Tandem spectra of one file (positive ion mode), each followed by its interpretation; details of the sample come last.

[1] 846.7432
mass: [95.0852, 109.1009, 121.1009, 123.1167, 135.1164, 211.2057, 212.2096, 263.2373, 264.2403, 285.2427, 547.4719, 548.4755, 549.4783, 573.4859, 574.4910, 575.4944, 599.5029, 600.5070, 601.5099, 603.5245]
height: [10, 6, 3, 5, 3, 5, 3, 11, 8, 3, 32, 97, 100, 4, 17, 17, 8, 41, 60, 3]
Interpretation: The ion is C53H98NO6+. The selected precursor is its M+2 isotope peak. It comes off at 1603 s.

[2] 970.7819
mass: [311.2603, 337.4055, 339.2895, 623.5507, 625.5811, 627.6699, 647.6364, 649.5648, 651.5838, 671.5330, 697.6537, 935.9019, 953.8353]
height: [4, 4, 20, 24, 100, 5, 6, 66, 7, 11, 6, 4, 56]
ion: [null, null, "C21H39O3+", null, "C42H75NO2+•", null, null, "C40H75NO5+•", "C48H75+", null, null, null, null]
Interpretation: Best ion formula, uncertain: C63H104NO6+. A better scan would help confirm this. It comes off at 1608 s.

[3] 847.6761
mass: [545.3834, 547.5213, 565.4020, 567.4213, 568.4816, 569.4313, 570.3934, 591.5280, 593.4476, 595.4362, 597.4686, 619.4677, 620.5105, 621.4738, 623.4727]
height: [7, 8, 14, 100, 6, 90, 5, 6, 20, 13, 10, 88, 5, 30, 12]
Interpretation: The ion is C53H92NaO6+. A better scan would help confirm this. It comes off at 1582 s.

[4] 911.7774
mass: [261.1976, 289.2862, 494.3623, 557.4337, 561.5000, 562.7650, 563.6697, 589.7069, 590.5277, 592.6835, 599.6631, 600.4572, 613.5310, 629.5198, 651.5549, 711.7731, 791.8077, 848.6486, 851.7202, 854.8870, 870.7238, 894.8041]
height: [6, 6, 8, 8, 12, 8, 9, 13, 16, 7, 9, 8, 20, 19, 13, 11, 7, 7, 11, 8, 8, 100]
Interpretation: Best ion formula, uncertain: C57H103N2O6+. Another ion of the same compound would help confirm this. It comes off at 1615 s.

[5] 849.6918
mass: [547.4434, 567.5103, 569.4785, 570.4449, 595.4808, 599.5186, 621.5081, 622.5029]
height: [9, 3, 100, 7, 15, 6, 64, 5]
ion: [null, null, "C34H65O6+", null, null, null, null, null]
Interpretation: Best ion formula, uncertain: C53H94NaO6+. It comes off at 1603 s.

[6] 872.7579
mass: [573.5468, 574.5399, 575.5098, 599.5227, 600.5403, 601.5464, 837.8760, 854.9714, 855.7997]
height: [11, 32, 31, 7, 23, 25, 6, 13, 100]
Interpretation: Best ion formula, uncertain: C55H100NO6+. The selected precursor is its M+2 isotope peak. It comes off at 1605 s.

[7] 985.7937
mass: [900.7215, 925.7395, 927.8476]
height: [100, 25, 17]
ion: ["C62H94NO3+ (CH11NO3 lost)", "C60H97N2O5+ (C3H8O lost)", null]
Interpretation: Best ion formula, uncertain: C63H105N2O6+. Another ion of the same compound would help confirm this. It comes off at 1594 s.

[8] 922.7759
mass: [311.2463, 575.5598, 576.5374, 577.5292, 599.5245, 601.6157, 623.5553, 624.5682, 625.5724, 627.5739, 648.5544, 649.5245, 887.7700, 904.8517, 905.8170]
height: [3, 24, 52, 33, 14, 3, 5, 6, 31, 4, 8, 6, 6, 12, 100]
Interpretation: Best ion formula, uncertain: C59H102NO6+. The selected precursor is its M+2 isotope peak. It comes off at 1615 s.

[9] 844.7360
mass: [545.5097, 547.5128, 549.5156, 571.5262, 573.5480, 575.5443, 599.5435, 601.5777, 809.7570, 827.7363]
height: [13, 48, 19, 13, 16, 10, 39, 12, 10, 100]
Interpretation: Best ion formula, uncertain: C53H98NO6+. It comes off at 1609 s.

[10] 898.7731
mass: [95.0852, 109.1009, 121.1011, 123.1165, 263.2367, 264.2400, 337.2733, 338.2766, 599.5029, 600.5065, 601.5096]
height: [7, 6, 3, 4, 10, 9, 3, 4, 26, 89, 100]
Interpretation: The ion is C57H102NO6+. The selected precursor is its M+2 isotope peak. It comes off at 1609 s.

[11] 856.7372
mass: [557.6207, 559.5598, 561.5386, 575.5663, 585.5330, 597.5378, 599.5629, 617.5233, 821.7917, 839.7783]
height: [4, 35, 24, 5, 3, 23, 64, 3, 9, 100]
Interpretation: Best ion formula, uncertain: C54H98NO6+. Some main peaks are unassigned, so the spectrum may be mixed. It comes off at 1597 s.

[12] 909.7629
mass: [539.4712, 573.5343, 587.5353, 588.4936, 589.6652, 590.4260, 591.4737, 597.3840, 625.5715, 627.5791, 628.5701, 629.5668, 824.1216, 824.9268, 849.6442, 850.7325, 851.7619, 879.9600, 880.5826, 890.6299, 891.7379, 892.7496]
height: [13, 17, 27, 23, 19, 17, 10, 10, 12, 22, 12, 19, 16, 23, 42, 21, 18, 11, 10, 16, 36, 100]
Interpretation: Best ion formula, uncertain: C57H101N2O6+. Another ion of the same compound would help confirm this. It comes off at 1591 s.

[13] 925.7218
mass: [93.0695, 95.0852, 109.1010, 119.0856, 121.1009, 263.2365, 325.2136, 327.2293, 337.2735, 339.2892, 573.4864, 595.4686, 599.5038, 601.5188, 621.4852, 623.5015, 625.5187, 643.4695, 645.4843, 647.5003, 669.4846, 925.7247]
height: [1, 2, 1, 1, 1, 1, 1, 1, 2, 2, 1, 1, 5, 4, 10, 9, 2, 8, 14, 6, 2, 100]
ion: ["C7H9+", "C7H11+", "C8H13+", "C9H11+", "C9H13+", "C18H31O+", "C20H30NaO2+", "C20H32NaO2+", "C21H37O3+", "C21H39O3+", null, "C37H64NaO4+", "C39H67O4+", "C39H69O4+", null, null, null, null, null, null, "C43H66NaO4+", "precursor"]
Interpretation: Best ion formula, uncertain: C59H98NaO6+. It comes off at 1607 s.

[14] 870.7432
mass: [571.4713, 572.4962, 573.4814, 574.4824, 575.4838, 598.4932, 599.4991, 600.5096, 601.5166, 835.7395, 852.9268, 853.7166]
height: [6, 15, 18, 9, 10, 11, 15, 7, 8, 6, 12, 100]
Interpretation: The ion is C55H98NO6+. Class: Glycerolipids. The selected precursor is its M+2 isotope peak. It comes off at 1581 s.

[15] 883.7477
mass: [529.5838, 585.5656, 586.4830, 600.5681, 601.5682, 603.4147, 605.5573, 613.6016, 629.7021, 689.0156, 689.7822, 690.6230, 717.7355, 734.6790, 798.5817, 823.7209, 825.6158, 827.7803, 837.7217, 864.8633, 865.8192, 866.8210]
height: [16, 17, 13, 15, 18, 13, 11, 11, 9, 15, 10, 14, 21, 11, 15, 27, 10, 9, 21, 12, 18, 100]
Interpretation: Best ion formula, uncertain: C55H99N2O6+. Another ion of the same compound would help confirm this. It comes off at 1579 s.

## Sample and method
Sample origin: Homo sapiens
Mass spectrometer: LTQ Velos ETD
Method: LC-MS/MS lipidomics positive mode
Clinical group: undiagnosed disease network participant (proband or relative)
Material: blood plasma
Dataset: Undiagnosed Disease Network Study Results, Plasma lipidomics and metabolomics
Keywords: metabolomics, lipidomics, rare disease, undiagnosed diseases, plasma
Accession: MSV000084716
